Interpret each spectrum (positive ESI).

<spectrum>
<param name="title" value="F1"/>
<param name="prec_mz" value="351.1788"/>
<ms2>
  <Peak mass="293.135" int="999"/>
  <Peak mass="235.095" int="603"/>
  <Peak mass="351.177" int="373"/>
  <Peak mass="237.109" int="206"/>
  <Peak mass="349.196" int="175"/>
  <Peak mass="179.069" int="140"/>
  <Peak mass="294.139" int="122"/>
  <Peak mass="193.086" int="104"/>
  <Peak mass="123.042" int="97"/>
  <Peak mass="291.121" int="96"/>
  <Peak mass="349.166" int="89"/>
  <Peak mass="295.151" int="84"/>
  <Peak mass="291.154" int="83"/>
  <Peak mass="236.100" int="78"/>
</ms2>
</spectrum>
C17H28NaO6+; most likely C17H28O6 as [M+Na]+. No structure assigned. tR 10.9 min.

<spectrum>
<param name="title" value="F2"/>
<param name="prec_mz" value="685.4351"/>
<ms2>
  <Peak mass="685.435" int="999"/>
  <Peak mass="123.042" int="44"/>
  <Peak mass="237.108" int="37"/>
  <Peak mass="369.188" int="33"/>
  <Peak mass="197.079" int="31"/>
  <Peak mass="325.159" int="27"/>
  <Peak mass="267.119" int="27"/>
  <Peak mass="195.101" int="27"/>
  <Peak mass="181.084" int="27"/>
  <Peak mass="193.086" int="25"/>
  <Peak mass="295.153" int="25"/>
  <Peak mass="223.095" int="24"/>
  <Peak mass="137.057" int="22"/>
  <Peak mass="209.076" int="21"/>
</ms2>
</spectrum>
Tentative composition C42H63NaO4P+. Another ion of the same compound would help confirm this. tR 10.9 min.

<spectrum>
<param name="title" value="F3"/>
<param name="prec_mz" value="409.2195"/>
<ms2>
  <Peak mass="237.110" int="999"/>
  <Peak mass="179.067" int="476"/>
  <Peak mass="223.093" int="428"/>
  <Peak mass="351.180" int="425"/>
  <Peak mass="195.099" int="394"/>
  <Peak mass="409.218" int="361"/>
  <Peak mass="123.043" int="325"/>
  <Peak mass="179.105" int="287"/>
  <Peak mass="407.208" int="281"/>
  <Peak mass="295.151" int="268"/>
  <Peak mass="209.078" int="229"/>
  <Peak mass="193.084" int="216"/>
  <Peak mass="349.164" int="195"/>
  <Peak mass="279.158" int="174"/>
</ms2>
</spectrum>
Tentative composition C20H34NaO7+. The call may need more than this one scan. tR 11.0 min.

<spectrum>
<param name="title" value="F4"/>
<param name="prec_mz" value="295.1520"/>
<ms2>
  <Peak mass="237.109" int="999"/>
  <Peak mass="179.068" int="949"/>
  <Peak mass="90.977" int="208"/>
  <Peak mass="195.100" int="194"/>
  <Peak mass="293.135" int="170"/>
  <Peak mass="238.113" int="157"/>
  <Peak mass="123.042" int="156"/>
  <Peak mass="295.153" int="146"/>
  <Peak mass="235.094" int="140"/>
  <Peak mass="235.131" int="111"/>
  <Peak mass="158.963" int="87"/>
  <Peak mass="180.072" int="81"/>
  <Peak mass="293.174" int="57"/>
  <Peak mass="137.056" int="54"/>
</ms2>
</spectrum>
Tentative composition C14H24NaO5+. tR 11.3 min.
Candidates for C14H24O5 [M+Na]+, with the chance of each: 1,2-bis[(4S)-2,2-dimethyl-1,3-dioxolan-4-yl]but-3-en-2-ol, C=CC(O)(CC1COC(C)(C)O1)C1COC(C)(C)O1, p=0.16 | other, p=0.84

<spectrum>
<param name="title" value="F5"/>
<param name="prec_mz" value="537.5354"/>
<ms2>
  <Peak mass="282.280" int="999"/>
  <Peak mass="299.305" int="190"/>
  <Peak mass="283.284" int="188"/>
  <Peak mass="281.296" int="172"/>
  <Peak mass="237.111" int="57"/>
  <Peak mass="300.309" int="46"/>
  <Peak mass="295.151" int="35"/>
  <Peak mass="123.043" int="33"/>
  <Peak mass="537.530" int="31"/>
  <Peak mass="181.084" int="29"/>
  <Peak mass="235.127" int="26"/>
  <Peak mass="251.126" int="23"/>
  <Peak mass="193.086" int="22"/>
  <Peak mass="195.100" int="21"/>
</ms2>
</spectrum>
[M+H]+ of C34H68N2O2; a weak lead is N-[2-(hexadecanoylamino)ethyl]hexadecanamide, CCCCCCCCCCCCCCCC(=O)NCCNC(=O)CCCCCCCCCCCCCCC or something close to it. Class: Fatty Acyls. tR 11.3 min.
Candidates for C34H68N2O2 [M+H]+, with the chance of each: N-[2-(hexadecanoylamino)ethyl]hexadecanamide, CCCCCCCCCCCCCCCC(=O)NCCNC(=O)CCCCCCCCCCCCCCC, p=0.66 | other, p=0.34

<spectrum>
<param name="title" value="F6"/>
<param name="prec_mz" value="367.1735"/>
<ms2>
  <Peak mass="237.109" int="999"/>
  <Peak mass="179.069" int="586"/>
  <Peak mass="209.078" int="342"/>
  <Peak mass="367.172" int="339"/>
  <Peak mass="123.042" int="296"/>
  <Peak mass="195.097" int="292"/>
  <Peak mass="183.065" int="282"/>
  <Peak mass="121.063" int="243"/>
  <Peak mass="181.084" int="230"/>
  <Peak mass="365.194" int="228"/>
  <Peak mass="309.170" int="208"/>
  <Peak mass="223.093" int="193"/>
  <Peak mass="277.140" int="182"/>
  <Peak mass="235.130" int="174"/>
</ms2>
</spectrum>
C17H28NaO7+; most likely C17H28O7 as [M+Na]+. No structure assigned. This scan alone may not settle the call. tR 11.4 min.

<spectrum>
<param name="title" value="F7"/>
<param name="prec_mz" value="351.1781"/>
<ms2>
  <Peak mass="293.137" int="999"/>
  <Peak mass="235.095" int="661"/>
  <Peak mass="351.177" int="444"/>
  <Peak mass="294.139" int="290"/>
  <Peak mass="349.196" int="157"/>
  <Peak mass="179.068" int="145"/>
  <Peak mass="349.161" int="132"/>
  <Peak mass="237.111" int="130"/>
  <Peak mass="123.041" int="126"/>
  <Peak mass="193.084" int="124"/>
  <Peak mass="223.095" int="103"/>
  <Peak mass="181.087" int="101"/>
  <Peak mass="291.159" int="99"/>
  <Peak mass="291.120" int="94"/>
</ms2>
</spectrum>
Peaks explained: 291.120 C14H20NaO5+, 235.095 C11H16NaO4+. C17H28NaO6+; most likely C17H28O6 as [M+Na]+. No structure assigned. tR 11.4 min.

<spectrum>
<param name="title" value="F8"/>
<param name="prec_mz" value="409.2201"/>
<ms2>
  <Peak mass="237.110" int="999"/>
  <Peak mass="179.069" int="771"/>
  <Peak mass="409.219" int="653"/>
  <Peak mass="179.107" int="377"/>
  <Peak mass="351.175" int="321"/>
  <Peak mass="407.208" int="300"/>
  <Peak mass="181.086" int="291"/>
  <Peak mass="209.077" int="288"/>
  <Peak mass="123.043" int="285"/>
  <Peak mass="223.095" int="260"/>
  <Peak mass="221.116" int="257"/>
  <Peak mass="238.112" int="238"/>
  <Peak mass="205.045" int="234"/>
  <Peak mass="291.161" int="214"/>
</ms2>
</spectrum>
Tentative composition C20H34NaO7+. This scan alone may not settle the call. tR 11.5 min.

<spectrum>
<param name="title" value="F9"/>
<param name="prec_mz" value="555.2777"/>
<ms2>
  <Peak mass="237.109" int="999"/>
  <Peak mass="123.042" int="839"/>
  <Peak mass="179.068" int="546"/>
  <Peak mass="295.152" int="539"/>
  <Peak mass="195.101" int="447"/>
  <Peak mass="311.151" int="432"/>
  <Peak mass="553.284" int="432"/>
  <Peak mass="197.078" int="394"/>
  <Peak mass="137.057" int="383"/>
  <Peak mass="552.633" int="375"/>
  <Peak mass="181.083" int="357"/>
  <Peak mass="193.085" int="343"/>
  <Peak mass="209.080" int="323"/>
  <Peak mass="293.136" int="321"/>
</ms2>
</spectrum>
Candidate ion formulas, none certain: C26H44NaO11+, score 0.10. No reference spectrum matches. tR 11.6 min.

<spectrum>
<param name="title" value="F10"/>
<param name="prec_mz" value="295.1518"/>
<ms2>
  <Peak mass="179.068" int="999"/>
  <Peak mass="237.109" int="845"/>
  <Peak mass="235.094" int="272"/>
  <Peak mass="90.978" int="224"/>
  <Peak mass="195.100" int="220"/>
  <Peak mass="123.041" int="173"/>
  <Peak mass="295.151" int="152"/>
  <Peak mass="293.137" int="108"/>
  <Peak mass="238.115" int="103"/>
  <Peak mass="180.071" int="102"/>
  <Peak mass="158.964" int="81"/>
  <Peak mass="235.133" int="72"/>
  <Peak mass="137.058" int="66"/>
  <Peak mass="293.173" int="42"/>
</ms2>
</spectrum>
Tentative composition C14H24NaO5+. tR 11.8 min.
Candidates for C14H24O5 [M+Na]+, with the chance of each: 1,2-bis[(4S)-2,2-dimethyl-1,3-dioxolan-4-yl]but-3-en-2-ol, C=CC(O)(CC1COC(C)(C)O1)C1COC(C)(C)O1, p=0.16 | other, p=0.84

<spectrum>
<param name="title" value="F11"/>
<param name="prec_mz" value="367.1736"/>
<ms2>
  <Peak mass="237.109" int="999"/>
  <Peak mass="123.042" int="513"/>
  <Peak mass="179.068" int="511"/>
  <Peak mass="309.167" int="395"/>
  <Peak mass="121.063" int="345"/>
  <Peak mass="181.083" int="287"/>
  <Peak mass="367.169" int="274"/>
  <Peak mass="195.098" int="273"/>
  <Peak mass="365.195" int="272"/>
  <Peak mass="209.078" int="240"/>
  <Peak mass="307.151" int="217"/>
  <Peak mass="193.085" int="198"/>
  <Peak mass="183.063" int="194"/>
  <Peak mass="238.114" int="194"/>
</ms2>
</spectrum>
Precursor loses C2H4O2 to 307.151. C17H28NaO7+; most likely C17H28O7 as [M+Na]+. No structure assigned. This scan alone may not settle the call. tR 11.9 min.

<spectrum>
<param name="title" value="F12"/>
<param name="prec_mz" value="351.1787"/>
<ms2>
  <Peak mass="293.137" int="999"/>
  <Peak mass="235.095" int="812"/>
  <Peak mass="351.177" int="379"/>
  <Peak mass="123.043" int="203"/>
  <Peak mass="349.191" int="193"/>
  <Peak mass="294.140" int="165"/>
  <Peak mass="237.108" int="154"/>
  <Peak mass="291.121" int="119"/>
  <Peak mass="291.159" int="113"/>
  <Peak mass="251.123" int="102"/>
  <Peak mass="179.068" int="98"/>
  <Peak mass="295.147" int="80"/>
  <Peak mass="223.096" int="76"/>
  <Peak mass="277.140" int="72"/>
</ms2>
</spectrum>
Precursor loses C2H4O2 to 291.159. Fragments: 291.121 C14H20NaO5+, 235.095 C11H16NaO4+, 223.096 C12H15O4+. C17H28NaO6+; most likely C17H28O6 as [M+Na]+. No structure assigned. tR 11.9 min.

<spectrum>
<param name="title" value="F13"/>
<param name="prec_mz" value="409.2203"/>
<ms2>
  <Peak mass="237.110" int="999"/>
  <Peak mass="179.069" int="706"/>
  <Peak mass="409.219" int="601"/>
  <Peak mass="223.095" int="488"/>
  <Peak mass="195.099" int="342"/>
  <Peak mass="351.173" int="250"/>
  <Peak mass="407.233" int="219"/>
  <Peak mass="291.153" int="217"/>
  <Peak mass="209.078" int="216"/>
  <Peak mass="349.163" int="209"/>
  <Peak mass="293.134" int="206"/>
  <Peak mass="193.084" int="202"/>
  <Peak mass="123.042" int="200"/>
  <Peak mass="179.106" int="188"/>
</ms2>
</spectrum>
Tentative composition C20H34NaO7+. This scan alone may not settle the call. tR 12.0 min.

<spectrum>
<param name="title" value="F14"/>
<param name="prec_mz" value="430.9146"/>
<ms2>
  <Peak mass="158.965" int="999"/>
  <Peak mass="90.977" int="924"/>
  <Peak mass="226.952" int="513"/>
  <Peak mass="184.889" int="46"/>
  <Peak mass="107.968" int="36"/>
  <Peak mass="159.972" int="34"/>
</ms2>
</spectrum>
Probably not a sample metabolite as such: salt cluster ion, C6H6O12Na7+. tR 12.2 min.

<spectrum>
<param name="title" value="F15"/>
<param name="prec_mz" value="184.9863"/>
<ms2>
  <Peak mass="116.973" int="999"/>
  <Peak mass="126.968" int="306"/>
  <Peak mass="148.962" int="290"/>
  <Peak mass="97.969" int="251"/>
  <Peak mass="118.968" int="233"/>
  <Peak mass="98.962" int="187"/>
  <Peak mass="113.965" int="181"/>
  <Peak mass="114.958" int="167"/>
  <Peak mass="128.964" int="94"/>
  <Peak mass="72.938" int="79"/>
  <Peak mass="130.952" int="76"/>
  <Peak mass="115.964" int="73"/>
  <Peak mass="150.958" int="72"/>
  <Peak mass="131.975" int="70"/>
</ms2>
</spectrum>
Reads as inorganic or metal-containing ion. tR 12.2 min.

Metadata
MS platform: maXis
Preparation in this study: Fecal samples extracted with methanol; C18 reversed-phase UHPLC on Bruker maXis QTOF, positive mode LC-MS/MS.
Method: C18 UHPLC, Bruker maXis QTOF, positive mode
Run type: pooled QC
Data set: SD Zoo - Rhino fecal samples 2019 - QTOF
